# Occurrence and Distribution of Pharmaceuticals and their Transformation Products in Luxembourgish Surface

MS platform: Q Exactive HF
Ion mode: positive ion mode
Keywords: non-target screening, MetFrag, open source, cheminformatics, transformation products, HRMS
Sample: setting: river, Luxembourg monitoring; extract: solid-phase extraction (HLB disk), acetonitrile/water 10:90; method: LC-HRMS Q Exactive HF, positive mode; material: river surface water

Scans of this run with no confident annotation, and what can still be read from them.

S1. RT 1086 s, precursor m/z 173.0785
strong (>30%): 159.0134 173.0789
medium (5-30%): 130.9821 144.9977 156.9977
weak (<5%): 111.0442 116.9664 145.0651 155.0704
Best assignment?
Best ion formula, uncertain: C6H14NaO4+. This ion alone may not settle the call. Much of the strong signal is not assigned to this ion.

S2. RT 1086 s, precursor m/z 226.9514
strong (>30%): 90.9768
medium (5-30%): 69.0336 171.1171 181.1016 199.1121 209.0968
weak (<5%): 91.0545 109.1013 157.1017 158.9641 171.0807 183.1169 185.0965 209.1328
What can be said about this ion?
Probably not a sample metabolite as such: salt cluster ion, C3HO4F3Na3+.

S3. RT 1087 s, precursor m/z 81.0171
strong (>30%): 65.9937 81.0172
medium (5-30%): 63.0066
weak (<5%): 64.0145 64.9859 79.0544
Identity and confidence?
Losses from the precursor: H2O to 63.0066. No formula scored well. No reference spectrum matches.

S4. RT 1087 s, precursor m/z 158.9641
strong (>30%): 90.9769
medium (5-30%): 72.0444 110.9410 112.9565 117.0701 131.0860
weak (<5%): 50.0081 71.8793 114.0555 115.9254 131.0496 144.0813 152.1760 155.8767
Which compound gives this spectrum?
Likely inorganic or metal-containing ion.

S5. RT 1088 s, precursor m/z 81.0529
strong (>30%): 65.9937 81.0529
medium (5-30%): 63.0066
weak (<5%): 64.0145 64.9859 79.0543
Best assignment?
Best ion formula, uncertain: C5H6N+. The selected precursor is its M+1 isotope peak.

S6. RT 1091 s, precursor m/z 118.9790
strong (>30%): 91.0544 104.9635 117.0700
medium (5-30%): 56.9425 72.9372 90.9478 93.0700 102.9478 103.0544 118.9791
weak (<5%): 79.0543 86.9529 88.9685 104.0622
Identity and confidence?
Losses from the precursor: C2H4 to 90.9478. No formula scored well. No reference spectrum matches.

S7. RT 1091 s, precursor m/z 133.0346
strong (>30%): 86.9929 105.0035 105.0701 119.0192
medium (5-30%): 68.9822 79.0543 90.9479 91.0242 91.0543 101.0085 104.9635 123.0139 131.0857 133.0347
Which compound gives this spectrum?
Probably not a sample metabolite as such: magnesium adduct ion, MgC3H9O4+.

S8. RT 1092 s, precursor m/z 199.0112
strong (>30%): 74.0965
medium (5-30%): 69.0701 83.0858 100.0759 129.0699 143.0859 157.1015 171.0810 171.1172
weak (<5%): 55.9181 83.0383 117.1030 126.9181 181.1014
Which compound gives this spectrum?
Probably not a sample metabolite as such: nickel adduct ion, NiC4H13O5+. A better scan would help confirm this.

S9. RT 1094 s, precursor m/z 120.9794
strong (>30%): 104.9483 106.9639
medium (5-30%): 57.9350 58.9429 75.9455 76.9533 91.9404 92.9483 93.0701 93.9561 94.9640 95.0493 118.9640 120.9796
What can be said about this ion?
Likely inorganic or metal-containing ion.

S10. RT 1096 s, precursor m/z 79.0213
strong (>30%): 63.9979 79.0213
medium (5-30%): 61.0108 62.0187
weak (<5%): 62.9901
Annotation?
[M+H]+ of C2H6OS: Dimethyl sulfoxide, C[S+](C)[O-].
Ranked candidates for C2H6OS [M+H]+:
Dimethyl sulfoxide, C[S+](C)[O-]: 90%
other: 10%
Fragment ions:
79.0213 precursor
61.0108 C2H5S+ (loss of H2O)

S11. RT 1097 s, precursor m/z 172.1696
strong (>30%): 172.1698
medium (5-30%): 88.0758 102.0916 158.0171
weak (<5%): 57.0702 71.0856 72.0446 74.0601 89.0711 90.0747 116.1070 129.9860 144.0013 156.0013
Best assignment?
Ion formula C10H22NO+; adduct and structure open.
Fragment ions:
172.1698 precursor
116.1070 C6H14NO+ (loss of C4H8)
102.0916 C5H12NO+ (loss of C5H10)
88.0758 C4H10NO+ (loss of C6H12)
74.0601 C3H8NO+ (loss of C7H14)
71.0856 C5H11+ (loss of C5H11NO)
57.0702 C4H9+ (loss of C6H13NO)

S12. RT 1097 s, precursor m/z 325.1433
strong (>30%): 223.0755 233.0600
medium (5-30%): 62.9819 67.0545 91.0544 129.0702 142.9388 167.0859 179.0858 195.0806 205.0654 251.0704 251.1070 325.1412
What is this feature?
Likely formula C20H20O4 ([M+H]+, ion C20H21O4+).
Fragment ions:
325.1412 precursor
251.1070 C17H15O2+ (loss of C3H6O2)
251.0704 C16H11O3+ (loss of C4H10O)
223.0755 C15H11O2+ (loss of C5H10O2)
205.0654 C15H9O+ (loss of C5H12O3)
195.0806 C14H11O+ (loss of C6H10O3)
179.0858 C14H11+ (loss of C6H10O4)
167.0859 C13H11+ (loss of C7H10O4)
129.0702 C10H9+ (loss of C10H12O4)
91.0544 C7H7+
67.0545 C5H7+

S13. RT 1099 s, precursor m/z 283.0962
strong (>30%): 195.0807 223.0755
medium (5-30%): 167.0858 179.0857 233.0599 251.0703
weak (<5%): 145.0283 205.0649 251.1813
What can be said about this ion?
Best ion formula, uncertain: C17H15O4+.
Fragment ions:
251.0703 C16H11O3+ (loss of CH4O)
233.0599 C16H9O2+ (loss of CH6O2)
223.0755 C15H11O2+ (loss of C2H4O2)
195.0807 C14H11O+ (loss of C3H4O3)
179.0857 C14H11+ (loss of C3H4O4)
167.0858 C13H11+ (loss of C4H4O4)

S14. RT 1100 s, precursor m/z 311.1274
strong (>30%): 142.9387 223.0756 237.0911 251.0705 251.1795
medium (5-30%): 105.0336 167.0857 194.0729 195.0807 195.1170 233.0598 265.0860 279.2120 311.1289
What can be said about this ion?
Likely formula C19H18O4 ([M+H]+, ion C19H19O4+).
Ranked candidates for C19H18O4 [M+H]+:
CC(CCc1ccc2c(c1)C(=O)c1ccccc1CO2)C(=O)O: 24%
propan-2-yl 2-(11-oxo-6H-benzo[c][1]benzoxepin-2-yl)acetate, CC(C)OC(=O)Cc1ccc2c(c1)C(=O)c1ccccc1CO2: 6%
propyl 2-(11-oxo-6H-benzo[c][1]benzoxepin-2-yl)acetate, CCCOC(=O)Cc1ccc2c(c1)C(=O)c1ccccc1CO2: 6%
other: 64%
Fragment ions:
311.1289 precursor
265.0860 C17H13O3+ (loss of C2H6O)
251.0705 C16H11O3+ (loss of C3H8O)
237.0911 C16H13O2+ (loss of C3H6O2)
233.0598 C16H9O2+ (loss of C3H10O2)
223.0756 C15H11O2+ (loss of C4H8O2)
195.1170 C15H15+ (loss of C4H4O4)
195.0807 C14H11O+ (loss of C5H8O3)
194.0729 C14H10O+•
167.0857 C13H11+ (loss of C6H8O4)
105.0336 C7H5O+

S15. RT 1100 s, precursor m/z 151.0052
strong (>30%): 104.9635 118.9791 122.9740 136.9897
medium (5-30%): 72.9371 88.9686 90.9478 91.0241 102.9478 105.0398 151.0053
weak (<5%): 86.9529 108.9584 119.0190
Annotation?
Probably not a sample metabolite as such: iron adduct ion, FeC3H11O3+.

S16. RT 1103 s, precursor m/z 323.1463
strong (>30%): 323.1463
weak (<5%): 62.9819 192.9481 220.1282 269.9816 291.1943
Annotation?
Best ion formula, uncertain: C15H24NaO6+. A better scan would help confirm this.

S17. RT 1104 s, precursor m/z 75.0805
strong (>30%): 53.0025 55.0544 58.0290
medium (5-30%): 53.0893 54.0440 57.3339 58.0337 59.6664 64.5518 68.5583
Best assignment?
Best ion formula, uncertain: C4H11O+.

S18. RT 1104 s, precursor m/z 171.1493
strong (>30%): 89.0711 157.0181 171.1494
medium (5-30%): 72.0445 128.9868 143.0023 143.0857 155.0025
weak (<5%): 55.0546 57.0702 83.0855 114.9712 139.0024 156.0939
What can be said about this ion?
Best ion formula, uncertain: C9H19N2O+.

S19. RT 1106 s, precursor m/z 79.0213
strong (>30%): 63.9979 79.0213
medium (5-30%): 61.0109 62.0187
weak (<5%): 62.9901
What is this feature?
[M+H]+ of C2H6OS: Dimethyl sulfoxide, C[S+](C)[O-].
Ranked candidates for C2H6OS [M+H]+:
Dimethyl sulfoxide, C[S+](C)[O-]: 90%
other: 10%
Fragment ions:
79.0213 precursor
61.0109 C2H5S+ (loss of H2O)

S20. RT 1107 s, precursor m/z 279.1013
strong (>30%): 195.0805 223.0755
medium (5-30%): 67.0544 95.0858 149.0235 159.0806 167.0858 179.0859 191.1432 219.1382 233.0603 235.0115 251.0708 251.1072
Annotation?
Losses from the precursor: C2H4 to 251.0708, C2H6O to 233.0603. Formula candidates: C18H15O3+ (84% of fragment height); C10H19N2O5S+ (79% of fragment height). If C18H15O3+: peaks explained: 251.1072 C17H15O2+, 251.0708 C16H11O3+, 233.0603 C16H9O2+, 223.0755 C15H11O2+, 195.0805 C14H11O+, 179.0859 C14H11+, 167.0858 C13H11+, 159.0806 C11H11O+, 149.0235 C8H5O3+, 67.0544 C5H7+. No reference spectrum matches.

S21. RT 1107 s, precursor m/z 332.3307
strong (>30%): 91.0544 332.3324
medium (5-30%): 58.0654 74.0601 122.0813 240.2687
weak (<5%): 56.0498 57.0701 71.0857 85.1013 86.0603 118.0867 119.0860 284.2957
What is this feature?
[M]+ of C23H42N; probably Benzyl-dimethyl-tetradecylammonium, CCCCCCCCCCCCCC[N+](C)(C)Cc1ccccc1 or a near isomer. Likely class: Benzene and substituted derivatives.
Ranked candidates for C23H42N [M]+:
Benzyl-dimethyl-tetradecylammonium, CCCCCCCCCCCCCC[N+](C)(C)Cc1ccccc1: 83%
other: 17%
Fragment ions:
332.3324 precursor
240.2687 C16H34N+ (loss of C7H8)
119.0860 C9H11+
91.0544 C7H7+
85.1013 C6H13+
71.0857 C5H11+
58.0654 C3H8N+
57.0701 C4H9+
56.0498 C3H6N+

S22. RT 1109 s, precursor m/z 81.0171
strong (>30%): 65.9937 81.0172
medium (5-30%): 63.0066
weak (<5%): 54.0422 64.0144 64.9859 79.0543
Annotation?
Losses from the precursor: H2O to 63.0066. No formula scored well. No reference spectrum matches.

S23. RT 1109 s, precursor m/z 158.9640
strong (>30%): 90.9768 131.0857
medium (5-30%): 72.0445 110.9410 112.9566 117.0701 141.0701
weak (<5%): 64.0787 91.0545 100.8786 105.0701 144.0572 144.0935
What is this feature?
Likely inorganic or metal-containing ion.

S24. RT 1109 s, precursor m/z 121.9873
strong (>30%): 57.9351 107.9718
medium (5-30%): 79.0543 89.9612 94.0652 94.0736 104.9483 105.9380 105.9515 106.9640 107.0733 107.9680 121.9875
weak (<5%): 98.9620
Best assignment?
Likely inorganic or metal-containing ion.

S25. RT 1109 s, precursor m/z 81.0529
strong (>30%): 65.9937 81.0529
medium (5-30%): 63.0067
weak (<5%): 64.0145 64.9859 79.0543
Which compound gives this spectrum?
Best ion formula, uncertain: C5H6N+. The selected precursor is its M+1 isotope peak.

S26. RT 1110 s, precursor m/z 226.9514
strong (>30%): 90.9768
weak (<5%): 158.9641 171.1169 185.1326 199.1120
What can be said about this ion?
Probably not a sample metabolite as such: salt cluster ion, C3HO4F3Na3+.

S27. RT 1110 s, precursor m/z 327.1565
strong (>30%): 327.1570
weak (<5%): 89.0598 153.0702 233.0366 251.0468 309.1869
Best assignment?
Best ion formula, uncertain: C18H24NaO4+. A better scan would help confirm this.

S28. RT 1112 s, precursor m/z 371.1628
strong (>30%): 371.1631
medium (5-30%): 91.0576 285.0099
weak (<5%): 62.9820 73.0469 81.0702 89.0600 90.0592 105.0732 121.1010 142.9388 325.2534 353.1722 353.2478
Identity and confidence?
Best ion formula, uncertain: C20H28KO4+. A better scan would help confirm this.

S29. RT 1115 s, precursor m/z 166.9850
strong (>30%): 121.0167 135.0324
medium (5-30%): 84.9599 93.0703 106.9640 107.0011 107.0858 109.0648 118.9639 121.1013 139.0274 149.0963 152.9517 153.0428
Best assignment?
Likely inorganic or metal-containing ion. A better scan would help confirm this.
